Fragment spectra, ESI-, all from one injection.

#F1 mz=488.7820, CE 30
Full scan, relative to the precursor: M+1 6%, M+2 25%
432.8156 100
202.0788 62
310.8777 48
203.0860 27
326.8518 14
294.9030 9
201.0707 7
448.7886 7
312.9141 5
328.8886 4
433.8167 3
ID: Reads as inorganic or metal-containing ion. Estimated probability 0.80. Elutes at 7.6 min.

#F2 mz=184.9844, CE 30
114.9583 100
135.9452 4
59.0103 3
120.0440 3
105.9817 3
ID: Reads as inorganic or metal-containing ion. Estimated probability 0.65. Elutes at 7.5 min.

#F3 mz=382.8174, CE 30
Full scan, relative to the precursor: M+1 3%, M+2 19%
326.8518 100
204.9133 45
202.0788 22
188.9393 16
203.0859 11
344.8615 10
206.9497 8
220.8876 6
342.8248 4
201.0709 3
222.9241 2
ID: Reads as inorganic or metal-containing ion. Estimated probability 0.80. Elutes at 7.5 min.

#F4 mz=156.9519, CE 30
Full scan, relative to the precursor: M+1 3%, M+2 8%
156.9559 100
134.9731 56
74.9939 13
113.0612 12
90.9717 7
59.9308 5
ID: Reads as inorganic or metal-containing ion. Estimated probability 0.80. Elutes at 7.6 min.

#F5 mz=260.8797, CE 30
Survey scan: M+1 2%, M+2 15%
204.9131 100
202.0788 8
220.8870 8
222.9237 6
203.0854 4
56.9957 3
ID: Reads as inorganic or metal-containing ion. Estimated probability 0.80. Elutes at 7.6 min.

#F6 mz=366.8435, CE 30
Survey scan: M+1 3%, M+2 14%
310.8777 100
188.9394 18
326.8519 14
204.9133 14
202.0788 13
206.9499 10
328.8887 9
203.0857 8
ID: Reads as inorganic or metal-containing ion. Estimated probability 0.80. Elutes at 7.5 min.

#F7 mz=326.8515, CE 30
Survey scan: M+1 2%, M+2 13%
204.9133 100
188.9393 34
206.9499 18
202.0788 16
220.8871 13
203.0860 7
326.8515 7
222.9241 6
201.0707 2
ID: Reads as inorganic or metal-containing ion. Estimated probability 0.80. Elutes at 7.5 min.

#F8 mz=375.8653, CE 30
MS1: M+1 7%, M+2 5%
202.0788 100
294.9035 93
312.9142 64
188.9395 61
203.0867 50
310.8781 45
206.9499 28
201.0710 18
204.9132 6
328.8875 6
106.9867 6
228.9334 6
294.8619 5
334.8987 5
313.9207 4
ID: Reads as inorganic or metal-containing ion. Estimated probability 0.80. Elutes at 7.6 min.

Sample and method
MS platform: Thermo Orbitrap Exploris 120
Run type: pooled QC
Sample metadata: material: Tumor cells; chromatography: HILIC; ACQUITY UPLC BEH Amide (150 x 2.1 mm, 1.7 μm)
Data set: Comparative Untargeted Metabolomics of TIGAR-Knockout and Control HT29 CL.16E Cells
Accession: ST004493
